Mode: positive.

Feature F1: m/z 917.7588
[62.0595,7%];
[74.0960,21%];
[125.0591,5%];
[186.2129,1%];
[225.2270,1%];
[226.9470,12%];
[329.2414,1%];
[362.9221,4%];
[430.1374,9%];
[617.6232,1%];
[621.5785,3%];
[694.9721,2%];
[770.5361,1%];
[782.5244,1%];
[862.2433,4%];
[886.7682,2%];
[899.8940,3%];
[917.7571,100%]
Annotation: Low-mass fragments fit 74.0960 C4H12N+, 62.0595 C2H8NO+. Formula: undetermined. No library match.

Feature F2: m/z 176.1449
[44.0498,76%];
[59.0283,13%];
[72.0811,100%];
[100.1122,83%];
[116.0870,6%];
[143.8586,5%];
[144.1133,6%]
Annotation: Low-mass fragments fit 72.0811 C4H10N+, 44.0498 C2H6N+. Formula: undetermined. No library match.

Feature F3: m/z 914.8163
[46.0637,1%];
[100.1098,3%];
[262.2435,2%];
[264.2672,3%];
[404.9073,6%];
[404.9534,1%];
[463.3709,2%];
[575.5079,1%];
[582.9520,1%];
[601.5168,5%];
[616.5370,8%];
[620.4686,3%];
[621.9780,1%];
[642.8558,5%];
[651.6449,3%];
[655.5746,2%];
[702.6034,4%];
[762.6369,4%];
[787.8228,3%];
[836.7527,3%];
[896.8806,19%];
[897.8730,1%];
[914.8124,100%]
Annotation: Tentative composition C58H108NO6+.

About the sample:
Organism: Homo sapiens
MS platform: 6545 Q-TOF LC/MS
Dataset: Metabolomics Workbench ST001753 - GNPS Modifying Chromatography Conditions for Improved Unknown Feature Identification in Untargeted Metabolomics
Tags: GNPS
